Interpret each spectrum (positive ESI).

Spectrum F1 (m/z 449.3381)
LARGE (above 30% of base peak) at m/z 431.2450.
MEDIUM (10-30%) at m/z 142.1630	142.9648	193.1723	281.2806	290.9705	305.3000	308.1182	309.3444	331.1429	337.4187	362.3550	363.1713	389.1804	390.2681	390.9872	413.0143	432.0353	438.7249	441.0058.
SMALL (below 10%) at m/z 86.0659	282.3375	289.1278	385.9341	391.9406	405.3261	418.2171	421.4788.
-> Ion formula probably C26H45N2O4+. A better scan would help confirm this. Much of the strong signal is not assigned to this ion. Observed at 13.4 min.

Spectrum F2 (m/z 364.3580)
LARGE (above 30% of base peak) at m/z 100.0890	247.2422 [C18H31+]	282.2807 [C18H36NO+ loss of C6H10].
MEDIUM (10-30%) at m/z 196.1570	210.2047	238.2041	252.2137	265.2528 [C18H33O+ loss of C6H13N]	266.2567	280.3101.
SMALL (below 10%) at m/z 82.9999	95.0962	97.1207	135.0582	168.1573	182.1642	224.1974	282.9570	346.3813.
-> Ion formula probably C24H46NO+. Observed at 13.5 min.

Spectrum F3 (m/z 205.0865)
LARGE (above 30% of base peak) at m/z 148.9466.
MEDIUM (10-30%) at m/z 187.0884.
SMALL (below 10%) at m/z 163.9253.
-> Reads as inorganic or metal-containing ion. A better scan would help confirm this. Observed at 13.5 min.

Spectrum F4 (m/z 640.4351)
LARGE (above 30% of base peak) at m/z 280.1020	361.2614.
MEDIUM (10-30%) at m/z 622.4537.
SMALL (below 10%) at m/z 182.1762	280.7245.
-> Ion formula probably C35H63NO7P+. Likely class: Glycerophospholipids. A better scan would help confirm this. Observed at 14.1 min.

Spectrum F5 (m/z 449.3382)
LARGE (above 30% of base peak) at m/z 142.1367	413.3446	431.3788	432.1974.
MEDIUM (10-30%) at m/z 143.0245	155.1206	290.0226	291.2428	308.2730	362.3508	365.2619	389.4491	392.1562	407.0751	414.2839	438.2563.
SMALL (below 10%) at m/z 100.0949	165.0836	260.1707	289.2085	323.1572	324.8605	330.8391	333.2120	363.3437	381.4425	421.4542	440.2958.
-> Ion formula probably C26H45N2O4+. A better scan would help confirm this. Much of the strong signal is not assigned to this ion. Observed at 14.4 min.

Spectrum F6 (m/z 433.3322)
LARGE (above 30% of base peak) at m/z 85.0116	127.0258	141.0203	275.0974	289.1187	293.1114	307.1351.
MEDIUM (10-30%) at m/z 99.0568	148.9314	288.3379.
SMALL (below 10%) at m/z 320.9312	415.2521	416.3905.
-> Ion formula probably C27H45O4+. A better scan would help confirm this. Much of the strong signal is not assigned to this ion. Observed at 14.6 min.

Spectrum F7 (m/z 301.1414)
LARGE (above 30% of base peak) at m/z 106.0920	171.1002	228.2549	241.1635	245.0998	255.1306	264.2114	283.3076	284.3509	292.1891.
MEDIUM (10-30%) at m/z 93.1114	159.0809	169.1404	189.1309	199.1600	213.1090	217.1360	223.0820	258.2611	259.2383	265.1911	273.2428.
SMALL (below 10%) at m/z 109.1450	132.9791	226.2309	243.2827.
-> Ion formula C16H22NaO4+; adduct and structure open. This ion alone may not settle the call. Much of the strong signal is not assigned to this ion. Observed at 14.9 min.

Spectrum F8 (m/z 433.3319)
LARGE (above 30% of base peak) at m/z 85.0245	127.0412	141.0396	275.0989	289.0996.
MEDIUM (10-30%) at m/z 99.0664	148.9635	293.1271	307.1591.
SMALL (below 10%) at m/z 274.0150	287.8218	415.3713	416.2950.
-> Ion formula probably C27H45O4+. A better scan would help confirm this. Much of the strong signal is not assigned to this ion. Observed at 14.9 min.

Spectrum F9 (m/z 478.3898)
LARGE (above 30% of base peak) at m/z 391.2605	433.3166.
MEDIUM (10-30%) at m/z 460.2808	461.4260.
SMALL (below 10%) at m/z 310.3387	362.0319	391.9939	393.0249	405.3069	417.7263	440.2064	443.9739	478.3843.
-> Ion formula probably C29H52NO4+. A better scan would help confirm this. Much of the strong signal is not assigned to this ion. Observed at 15.0 min.

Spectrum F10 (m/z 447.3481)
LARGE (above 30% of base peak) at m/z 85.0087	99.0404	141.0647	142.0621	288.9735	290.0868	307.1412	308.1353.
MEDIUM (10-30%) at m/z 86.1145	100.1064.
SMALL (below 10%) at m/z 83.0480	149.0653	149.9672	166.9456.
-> Ion formula probably C28H47O4+. A better scan would help confirm this. Much of the strong signal is not assigned to this ion. Observed at 15.4 min.

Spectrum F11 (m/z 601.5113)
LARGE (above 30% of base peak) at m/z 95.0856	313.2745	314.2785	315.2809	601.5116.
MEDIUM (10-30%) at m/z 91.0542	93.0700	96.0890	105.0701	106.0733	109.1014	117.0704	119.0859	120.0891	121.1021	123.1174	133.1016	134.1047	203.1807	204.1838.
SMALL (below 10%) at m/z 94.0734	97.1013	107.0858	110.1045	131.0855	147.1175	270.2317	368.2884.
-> Small ions: 147.1175 C11H15+, 133.1016 C10H13+, 131.0855 C10H11+, 123.1174 C9H15+, 121.1021 C9H13+, 119.0859 C9H11+, 117.0704 C9H9+, 109.1014 C8H13+, 107.0858 C8H11+, 105.0701 C8H9+, 97.1013 C7H13+, 95.0856 C7H11+, 93.0700 C7H9+, 91.0542 C7H7+. Often a marker: 91.0542 (benzyl or tropylium); isomers are possible. Observed at 15.4 min.

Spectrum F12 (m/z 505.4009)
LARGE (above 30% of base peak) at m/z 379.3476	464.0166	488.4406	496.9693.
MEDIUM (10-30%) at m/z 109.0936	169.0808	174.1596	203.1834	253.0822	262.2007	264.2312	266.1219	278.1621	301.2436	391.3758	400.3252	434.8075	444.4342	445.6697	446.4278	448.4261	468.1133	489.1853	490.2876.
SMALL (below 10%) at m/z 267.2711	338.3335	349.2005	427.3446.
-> Ion formula probably C30H53N2O4+. A better scan would help confirm this. Much of the strong signal is not assigned to this ion. Observed at 15.5 min.

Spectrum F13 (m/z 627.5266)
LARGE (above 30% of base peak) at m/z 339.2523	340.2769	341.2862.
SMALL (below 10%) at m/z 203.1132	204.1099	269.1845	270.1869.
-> Ion formula probably C41H69O4+. Observed at 15.6 min.

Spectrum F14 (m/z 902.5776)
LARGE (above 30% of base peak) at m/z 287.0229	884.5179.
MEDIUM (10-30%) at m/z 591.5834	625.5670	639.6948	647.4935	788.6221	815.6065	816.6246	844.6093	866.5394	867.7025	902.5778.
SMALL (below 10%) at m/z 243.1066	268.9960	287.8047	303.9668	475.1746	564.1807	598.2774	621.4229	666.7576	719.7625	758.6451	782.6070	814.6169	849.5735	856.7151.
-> Ion formula probably C47H85NO13P+. This ion alone may not settle the call. Observed at 15.7 min.

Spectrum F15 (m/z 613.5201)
LARGE (above 30% of base peak) at m/z 95.0856 [C7H11+]	327.2907 [C20H39O3+]	613.5217 [C40H69O4+ (precursor)].
MEDIUM (10-30%) at m/z 91.0543 [C7H7+]	93.0700 [C7H9+]	97.1013 [C7H13+]	105.0701 [C8H9+]	109.1015 [C8H13+]	119.0859 [C9H11+]	123.1172 [C9H15+]	133.1017 [C10H13+]	203.1803 [C15H23+]	381.3011 [C23H41O4+].
SMALL (below 10%) at m/z 107.0858 [C8H11+]	117.0702 [C9H9+]	121.1015 [C9H13+]	131.0861 [C10H11+]	135.1173 [C10H15+]	137.1330 [C10H17+]	145.1016 [C11H13+]	147.1175 [C11H15+]	157.1017 [C12H13+]	161.1330 [C12H17+]	171.1174 [C13H15+]	175.1487 [C13H19+]	185.1329	253.2532 [C17H33O+]	269.2280 [C20H29+].
-> Ion formula probably C40H69O4+. Observed at 16.5 min.

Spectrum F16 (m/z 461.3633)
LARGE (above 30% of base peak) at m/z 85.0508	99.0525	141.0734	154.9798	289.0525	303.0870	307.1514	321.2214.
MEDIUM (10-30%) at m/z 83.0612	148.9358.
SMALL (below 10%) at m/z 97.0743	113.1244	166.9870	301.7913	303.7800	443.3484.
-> Ion formula C29H49O4+; adduct and structure open. A better scan would help confirm this. Much of the strong signal is not assigned to this ion. Observed at 16.6 min.

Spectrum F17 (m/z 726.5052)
LARGE (above 30% of base peak) at m/z 146.9824 [C2H5NaO4P+]	521.4583 [C33H61O4+]	543.4406.
MEDIUM (10-30%) at m/z 667.4339 [C35H65NaO8P+ loss of C3H9N].
SMALL (below 10%) at m/z 184.0741	413.2083	439.2236 [C21H37NaO6P+]	726.5078 [C38H74NNaO8P+ (precursor)].
-> Likely formula C38H74NO8P ([M+Na]+, ion C38H74NNaO8P+). Likely class: Glycerophospholipids. Observed at 16.7 min.

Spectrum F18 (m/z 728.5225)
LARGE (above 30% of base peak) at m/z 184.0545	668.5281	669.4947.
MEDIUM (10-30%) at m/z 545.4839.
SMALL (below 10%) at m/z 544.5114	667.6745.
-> Ion formula probably C40H75NO8P+. A better scan would help confirm this. Much of the strong signal is not assigned to this ion. Observed at 16.8 min.

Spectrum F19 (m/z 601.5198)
LARGE (above 30% of base peak) at m/z 95.0856 [C7H11+]	313.2748 [C19H37O3+]	601.5215 [C39H69O4+ (precursor)].
MEDIUM (10-30%) at m/z 93.0699 [C7H9+]	97.1012 [C7H13+]	107.0857 [C8H11+]	109.1015 [C8H13+]	121.1015 [C9H13+]	123.1173 [C9H15+]	135.1174 [C10H15+]	205.1958 [C15H25+]	341.3061 [C21H41O3+].
SMALL (below 10%) at m/z 91.0542 [C7H7+]	97.0650 [C6H9O+]	105.0701 [C8H9+]	111.1171	119.0859 [C9H11+]	131.0859 [C10H11+]	133.1016 [C10H13+]	137.1332 [C10H17+]	145.1017 [C11H13+]	149.1330 [C11H17+]	159.1175 [C12H15+]	173.1331 [C13H17+]	177.1644 [C13H21+]	239.2378 [C16H31O+]	271.2430 [C20H31+]	367.2856 [C22H39O4+].
-> Likely formula C39H70O5 ([M+H-H2O]+, ion C39H69O4+). Observed at 16.9 min.

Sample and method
Species: Homo sapiens
MS platform: LTQ Orbitrap Velos
Material: cultured cells (lipid extract)
Strain: Huh7 cell line
Time: 72 h
Dose: 5 uM
Method: positive ion mode lipidomics, LC-MS/MS
Title: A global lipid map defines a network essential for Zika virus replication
Tags: lipidomics, Zika virus
MassIVE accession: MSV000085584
